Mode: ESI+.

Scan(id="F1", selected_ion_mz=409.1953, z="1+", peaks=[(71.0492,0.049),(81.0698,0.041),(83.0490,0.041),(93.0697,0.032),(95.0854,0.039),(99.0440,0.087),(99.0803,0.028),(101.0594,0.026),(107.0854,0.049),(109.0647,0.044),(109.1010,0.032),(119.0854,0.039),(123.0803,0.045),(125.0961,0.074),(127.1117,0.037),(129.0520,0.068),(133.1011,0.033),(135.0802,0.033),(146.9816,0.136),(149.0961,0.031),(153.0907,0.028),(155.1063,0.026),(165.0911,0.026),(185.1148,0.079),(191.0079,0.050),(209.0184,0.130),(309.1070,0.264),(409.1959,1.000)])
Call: C16H35NaO8P+; most likely C16H35O8P as [M+Na]+. No structure assigned. A better scan would help confirm this. RT 301 s.
Peaks:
m/z 409.1959 C16H35NaO8P+ (precursor)
m/z 309.1070 C10H23NaO7P+
m/z 209.0184 C4H11NaO6P+
m/z 191.0079 C4H9NaO5P+
m/z 185.1148 C8H18NaO3+
m/z 165.0911 C10H13O2+
m/z 155.1063 C9H15O2+
m/z 153.0907 C9H13O2+
m/z 149.0961 C10H13O+
m/z 146.9816 C2H5NaO4P+
m/z 135.0802 C9H11O+
m/z 133.1011 C10H13+
m/z 129.0520 C4H10NaO3+
m/z 127.1117 C8H15O+
m/z 125.0961 C8H13O+
m/z 123.0803 C8H11O+
m/z 119.0854 C9H11+
m/z 109.1010 C8H13+
m/z 109.0647 C7H9O+
m/z 107.0854 C8H11+
m/z 101.0594 C5H9O2+
m/z 99.0803 C6H11O+
m/z 99.0440 C5H7O2+
m/z 95.0854 C7H11+
m/z 93.0697 C7H9+
m/z 83.0490 C5H7O+
m/z 81.0698 C6H9+
m/z 71.0492 C4H7O+
Ranked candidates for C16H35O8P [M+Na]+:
12% CCCCOCCOP(=O)(OCCOCCO)OCCOCCCC (in silico)
88% something else

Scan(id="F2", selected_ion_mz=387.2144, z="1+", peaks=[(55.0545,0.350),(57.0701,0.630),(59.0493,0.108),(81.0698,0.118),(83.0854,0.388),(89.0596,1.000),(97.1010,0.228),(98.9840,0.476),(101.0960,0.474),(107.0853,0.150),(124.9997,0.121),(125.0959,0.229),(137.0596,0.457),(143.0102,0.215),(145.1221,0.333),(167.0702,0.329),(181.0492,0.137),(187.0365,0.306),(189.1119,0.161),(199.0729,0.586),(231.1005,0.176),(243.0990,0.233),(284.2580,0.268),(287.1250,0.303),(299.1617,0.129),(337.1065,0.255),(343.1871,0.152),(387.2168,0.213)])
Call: Tentative composition C16H36O8P+. RT 301 s.
Peaks:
m/z 387.2168 C16H36O8P+ (precursor)
m/z 343.1871 C14H32O7P+ (C2H4O lost)
m/z 299.1617 C12H28O6P+ (C4H8O2 lost)
m/z 287.1250 C10H24O7P+
m/z 243.0990 C8H20O6P+
m/z 199.0729 C6H16O5P+
m/z 189.1119 C9H17O4+
m/z 187.0365 C4H12O6P+
m/z 181.0492 C9H9O4+
m/z 167.0702 C9H11O3+
m/z 145.1221 C8H17O2+
m/z 143.0102 C2H8O5P+
m/z 137.0596 C8H9O2+
m/z 125.0959 C8H13O+
m/z 124.9997 C2H6O4P+
m/z 107.0853 C8H11+
m/z 101.0960 C6H13O+
m/z 98.9840 H4O4P+
m/z 97.1010 C7H13+
m/z 89.0596 C4H9O2+
m/z 83.0854 C6H11+
m/z 81.0698 C6H9+
m/z 59.0493 C3H7O+
m/z 57.0701 C4H9+
m/z 55.0545 C4H7+
Ranked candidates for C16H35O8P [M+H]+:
34% bis[2-(2-butoxyethoxy)ethyl] hydrogen phosphate, CCCCOCCOCCOP(=O)(O)OCCOCCOCCCC
4% CCCCOCCOP(=O)(OCCOCCO)OCCOCCCC (in silico)
62% something else

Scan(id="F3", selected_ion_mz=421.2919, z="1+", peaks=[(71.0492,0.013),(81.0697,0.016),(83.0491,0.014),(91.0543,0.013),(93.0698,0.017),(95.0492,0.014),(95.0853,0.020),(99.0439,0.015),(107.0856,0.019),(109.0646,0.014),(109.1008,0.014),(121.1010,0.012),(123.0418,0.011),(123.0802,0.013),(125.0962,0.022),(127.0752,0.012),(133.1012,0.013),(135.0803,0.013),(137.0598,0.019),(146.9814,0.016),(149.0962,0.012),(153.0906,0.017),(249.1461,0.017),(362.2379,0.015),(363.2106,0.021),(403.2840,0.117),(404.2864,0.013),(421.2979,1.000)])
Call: Low-mass fragments fit 149.0962 C10H13O+, 137.0598 C8H9O2+, 135.0803 C9H11O+, 133.1012 C10H13+, 127.0752 C7H11O2+, 125.0962 C8H13O+, 123.0802 C8H11O+, 121.1010 C9H13+, 109.1008 C8H13+, 109.0646 C7H9O+, 107.0856 C8H11+, 99.0439 C5H7O2+, 95.0853 C7H11+, 95.0492 C6H7O+, 93.0698 C7H9+, 91.0543 C7H7+, 83.0491 C5H7O+, 81.0697 C6H9+, 71.0492 C4H7O+. No formula scored well. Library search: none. RT 301 s.

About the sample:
Source given for the study: built environment
Acquired on: Q Exactive
Material: linoleum surface swab
Setting: research building
Method: C18 positive ESI Q Exactive Plus
Extract: 50% ethanol
Surface location: floor_Lab
Title: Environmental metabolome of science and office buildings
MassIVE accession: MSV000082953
